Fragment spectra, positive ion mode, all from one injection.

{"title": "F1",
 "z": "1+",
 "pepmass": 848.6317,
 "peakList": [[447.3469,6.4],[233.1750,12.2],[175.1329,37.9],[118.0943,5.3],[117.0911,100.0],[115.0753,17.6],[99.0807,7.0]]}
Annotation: Tentatively CC(O)COC(C)COC(C)COC(C)COC(C)COC(C)COC(C)COC(C)COC(C)COC(C)COC(C)COC(C)COC(C)COC(C)CO or a related isomer (C42H86O15, [M+NH4]+). Class: Organooxygen compounds. (p = 0.53). It comes off at 136 s.
Ranked candidates for C42H86O15 [M+NH4]+: 46% CC(O)COC(C)COC(C)COC(C)COC(C)COC(C)COC(C)COC(C)COC(C)COC(C)COC(C)COC(C)COC(C)COC(C)CO; 54% none of these
Annotated peaks: 99.0807 C6H11O+; 115.0753 C6H11O2+; 117.0911 C6H13O2+; 175.1329 C9H19O3+; 233.1750 C12H25O4+; 447.3469 C28H47O4+

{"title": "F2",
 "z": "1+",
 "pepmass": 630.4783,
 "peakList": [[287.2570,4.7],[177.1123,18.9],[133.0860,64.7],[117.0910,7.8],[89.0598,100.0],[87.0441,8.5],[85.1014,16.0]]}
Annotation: Tentatively CCCCCCCCCCCOCCOCCOCCOCCOCCOCCOCCOCCOCCOCCO or a related isomer (C31H64O11, [M+NH4]+). Class: Organooxygen compounds. (p = 0.53). It comes off at 140 s.
Ranked candidates for C31H64O11 [M+NH4]+: 47% CCCCCCCCCCCOCCOCCOCCOCCOCCOCCOCCOCCOCCOCCO; 53% none of these
Annotated peaks: 85.1014 C6H13+; 87.0441 C4H7O2+; 89.0598 C4H9O2+; 117.0910 C6H13O2+; 133.0860 C6H13O3+; 177.1123 C8H17O4+; 287.2570 C17H35O3+

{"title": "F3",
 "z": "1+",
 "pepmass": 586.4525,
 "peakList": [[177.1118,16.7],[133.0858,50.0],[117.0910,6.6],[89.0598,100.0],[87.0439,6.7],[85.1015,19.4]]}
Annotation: Tentatively CCCCCCCCCCCOCCOCCOCCOCCOCCOCCOCCOCCOCCO or a related isomer (C29H60O10, [M+NH4]+). Class: Organooxygen compounds. (p = 0.52). It comes off at 141 s.
Ranked candidates for C29H60O10 [M+NH4]+: 41% CCCCCCCCCCCOCCOCCOCCOCCOCCOCCOCCOCCOCCO; 59% none of these
Annotated peaks: 85.1015 C6H13+; 87.0439 C4H7O2+; 89.0598 C4H9O2+; 117.0910 C6H13O2+; 133.0858 C6H13O3+; 177.1118 C8H17O4+

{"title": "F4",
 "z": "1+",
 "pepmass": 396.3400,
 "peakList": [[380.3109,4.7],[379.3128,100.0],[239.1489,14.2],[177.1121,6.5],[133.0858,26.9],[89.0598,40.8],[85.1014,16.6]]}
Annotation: Precursor loses NH3 to 379.3128. No formula scored well. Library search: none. It comes off at 133 s.

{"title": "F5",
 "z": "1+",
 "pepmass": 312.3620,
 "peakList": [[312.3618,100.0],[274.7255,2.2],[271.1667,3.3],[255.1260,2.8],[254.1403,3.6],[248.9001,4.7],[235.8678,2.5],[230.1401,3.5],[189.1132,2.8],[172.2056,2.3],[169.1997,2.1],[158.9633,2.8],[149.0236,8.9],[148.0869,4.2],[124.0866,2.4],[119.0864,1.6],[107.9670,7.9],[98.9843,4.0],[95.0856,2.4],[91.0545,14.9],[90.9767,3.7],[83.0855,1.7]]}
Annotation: Ion formula probably C21H46N+. This scan alone may not settle the call. It comes off at 138 s.

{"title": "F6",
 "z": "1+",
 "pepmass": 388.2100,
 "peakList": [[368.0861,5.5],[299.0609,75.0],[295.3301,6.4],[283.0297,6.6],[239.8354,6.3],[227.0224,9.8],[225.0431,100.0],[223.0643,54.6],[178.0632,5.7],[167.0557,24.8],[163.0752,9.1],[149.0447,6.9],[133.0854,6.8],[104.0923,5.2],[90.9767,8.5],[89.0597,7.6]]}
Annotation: Likely siloxane background ion. (p = 0.95). It comes off at 139 s.

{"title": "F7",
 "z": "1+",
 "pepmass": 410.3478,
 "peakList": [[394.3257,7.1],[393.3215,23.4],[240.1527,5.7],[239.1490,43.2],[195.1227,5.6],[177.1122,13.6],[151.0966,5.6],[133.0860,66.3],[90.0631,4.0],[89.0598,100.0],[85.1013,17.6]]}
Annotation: Tentatively 2-[2-[2-[2-(2-undecoxyethoxy)ethoxy]ethoxy]ethoxy]ethanol, CCCCCCCCCCCOCCOCCOCCOCCOCCO or a related isomer (C21H44O6, [M+NH4]+). Class: Organooxygen compounds. (p = 0.53). It comes off at 143 s.
Ranked candidates for C21H44O6 [M+NH4]+: 39% 2-[2-[2-[2-(2-undecoxyethoxy)ethoxy]ethoxy]ethoxy]ethanol, CCCCCCCCCCCOCCOCCOCCOCCOCCO; 5% CC(C)CCCCCCCCOCCOCCOCCOCCOCCO; 56% none of these
Annotated peaks: 85.1013 C6H13+; 151.0966 C6H15O4+; 195.1227 C8H19O5+; 239.1490 C10H23O6+; 393.3215 C21H45O6+ (NH3 lost)

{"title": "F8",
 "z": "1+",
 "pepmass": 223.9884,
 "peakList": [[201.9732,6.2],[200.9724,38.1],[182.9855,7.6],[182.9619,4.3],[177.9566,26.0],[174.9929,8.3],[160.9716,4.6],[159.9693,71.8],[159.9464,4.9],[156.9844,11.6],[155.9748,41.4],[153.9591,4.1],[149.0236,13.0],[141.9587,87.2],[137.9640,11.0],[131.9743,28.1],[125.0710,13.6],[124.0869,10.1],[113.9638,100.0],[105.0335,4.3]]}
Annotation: Likely inorganic or metal-containing ion. (p = 0.80). It comes off at 137 s.

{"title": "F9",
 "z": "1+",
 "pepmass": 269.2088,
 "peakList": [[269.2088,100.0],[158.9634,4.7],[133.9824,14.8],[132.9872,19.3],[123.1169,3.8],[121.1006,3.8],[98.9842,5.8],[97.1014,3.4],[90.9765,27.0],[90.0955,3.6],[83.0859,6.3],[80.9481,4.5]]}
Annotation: Likely inorganic or metal-containing ion. (p = 0.80). It comes off at 137 s.

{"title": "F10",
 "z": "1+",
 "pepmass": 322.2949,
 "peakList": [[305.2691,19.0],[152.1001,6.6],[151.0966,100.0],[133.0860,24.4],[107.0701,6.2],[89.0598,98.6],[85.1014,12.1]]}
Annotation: Tentatively 2-[2-(2-undecoxyethoxy)ethoxy]ethanol, CCCCCCCCCCCOCCOCCOCCO or a related isomer (C17H36O4, [M+NH4]+). Class: Organooxygen compounds. (p = 0.53). It comes off at 144 s.
Ranked candidates for C17H36O4 [M+NH4]+: 40% 2-[2-(2-undecoxyethoxy)ethoxy]ethanol, CCCCCCCCCCCOCCOCCOCCO; 7% 2-[2-[2-(9-methyldecoxy)ethoxy]ethoxy]ethanol, CC(C)CCCCCCCCOCCOCCOCCO; 53% none of these
Annotated peaks: 85.1014 C6H13+; 107.0701 C4H11O3+; 151.0966 C6H15O4+; 305.2691 C17H37O4+ (NH3 lost)

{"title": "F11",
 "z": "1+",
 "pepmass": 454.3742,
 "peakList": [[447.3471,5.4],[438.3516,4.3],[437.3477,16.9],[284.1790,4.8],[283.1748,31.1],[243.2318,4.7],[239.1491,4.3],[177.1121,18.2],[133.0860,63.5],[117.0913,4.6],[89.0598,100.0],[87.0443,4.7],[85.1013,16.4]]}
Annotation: Tentatively CCCCCCCCCCCOCCOCCOCCOCCOCCOCCO or a related isomer (C23H48O7, [M+NH4]+). Class: Organooxygen compounds. (p = 0.52). It comes off at 143 s.
Ranked candidates for C23H48O7 [M+NH4]+: 39% CCCCCCCCCCCOCCOCCOCCOCCOCCOCCO; 61% none of these
Annotated peaks: 85.1013 C6H13+; 87.0443 C4H7O2+; 89.0598 C4H9O2+; 117.0913 C6H13O2+; 133.0860 C6H13O3+; 177.1121 C8H17O4+; 239.1491 C10H23O6+; 243.2318 C15H31O2+; 283.1748 C12H27O7+; 437.3477 C23H49O7+ (NH3 lost)

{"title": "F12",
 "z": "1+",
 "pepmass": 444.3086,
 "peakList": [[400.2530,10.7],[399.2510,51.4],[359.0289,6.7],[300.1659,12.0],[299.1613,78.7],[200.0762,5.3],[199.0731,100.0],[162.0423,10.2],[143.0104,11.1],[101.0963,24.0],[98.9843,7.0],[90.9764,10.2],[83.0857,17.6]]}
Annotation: Likely formula C20H43O7P ([M+NH4]+, ion C20H47NO7P+). (p = 0.84). It comes off at 139 s.
Ranked candidates for C20H43O7P [M+NH4]+: 10% CCCCCCOCCOP(=O)(OCCOCCCC)OCCOCCCC (in silico); 90% none of these
Annotated peaks: 83.0857 C6H11+; 98.9843 H4O4P+; 101.0963 C6H13O+; 143.0104 C2H8O5P+; 199.0731 C6H16O5P+; 299.1613 C12H28O6P+; 399.2510 C18H40O7P+ (C2H7N lost)

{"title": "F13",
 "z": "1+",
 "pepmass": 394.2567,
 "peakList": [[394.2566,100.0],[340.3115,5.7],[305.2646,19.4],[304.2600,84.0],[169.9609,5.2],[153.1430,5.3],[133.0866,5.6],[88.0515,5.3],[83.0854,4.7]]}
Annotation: No formula scored well. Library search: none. It comes off at 135 s.

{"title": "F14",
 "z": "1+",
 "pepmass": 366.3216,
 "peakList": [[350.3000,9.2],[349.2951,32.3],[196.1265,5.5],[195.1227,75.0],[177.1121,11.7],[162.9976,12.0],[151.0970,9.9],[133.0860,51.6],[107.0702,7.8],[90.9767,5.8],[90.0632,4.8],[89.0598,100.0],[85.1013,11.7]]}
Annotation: Tentatively 2-[2-[2-(2-undecoxyethoxy)ethoxy]ethoxy]ethanol, CCCCCCCCCCCOCCOCCOCCOCCO or a related isomer (C19H40O5, [M+NH4]+). Class: Organooxygen compounds. (p = 0.51). It comes off at 144 s.
Ranked candidates for C19H40O5 [M+NH4]+: 31% 2-[2-[2-(2-undecoxyethoxy)ethoxy]ethoxy]ethanol, CCCCCCCCCCCOCCOCCOCCOCCO; 69% none of these
Annotated peaks: 85.1013 C6H13+; 107.0702 C4H11O3+; 151.0970 C6H15O4+; 195.1227 C8H19O5+; 349.2951 C19H41O5+ (NH3 lost)

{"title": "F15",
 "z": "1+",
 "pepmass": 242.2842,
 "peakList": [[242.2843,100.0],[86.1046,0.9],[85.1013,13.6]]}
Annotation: Composition C16H36N+; not identified further. Class: Organonitrogen compounds. (p = 1.00). It comes off at 140 s.
Annotated peaks: 85.1013 C6H13+; 242.2843 precursor

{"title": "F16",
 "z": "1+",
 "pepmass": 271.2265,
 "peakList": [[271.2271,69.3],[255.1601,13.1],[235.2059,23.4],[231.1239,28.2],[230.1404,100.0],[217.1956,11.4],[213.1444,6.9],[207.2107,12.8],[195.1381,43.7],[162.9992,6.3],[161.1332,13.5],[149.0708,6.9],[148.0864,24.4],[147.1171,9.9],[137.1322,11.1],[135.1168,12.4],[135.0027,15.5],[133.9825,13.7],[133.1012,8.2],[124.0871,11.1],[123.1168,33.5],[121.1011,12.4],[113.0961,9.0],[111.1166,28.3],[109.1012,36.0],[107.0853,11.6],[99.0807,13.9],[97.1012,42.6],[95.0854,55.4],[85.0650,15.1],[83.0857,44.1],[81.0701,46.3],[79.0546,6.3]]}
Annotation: Likely formula C16H30O3 ([M+H]+, ion C16H31O3+). This scan alone may not settle the call. (p = 0.78). It comes off at 134 s.
Annotated peaks: 79.0546 C6H7+; 81.0701 C6H9+; 83.0857 C6H11+; 85.0650 C5H9O+; 95.0854 C7H11+; 97.1012 C7H13+; 99.0807 C6H11O+; 107.0853 C8H11+; 109.1012 C8H13+; 111.1166 C8H15+; 113.0961 C7H13O+; 121.1011 C9H13+; 123.1168 C9H15+; 133.1012 C10H13+; 135.1168 C10H15+; 137.1322 C10H17+; 147.1171 C11H15+; 207.2107 C15H27+ (CH2O2 + H2O lost); 217.1956 C16H25+ (3 H2O lost); 235.2059 C16H27O+ (2 H2O lost); 271.2271 precursor

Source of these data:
Acquired on: Q Exactive
Run details: run type: blank
Dataset: ONR RatStudy
Accession: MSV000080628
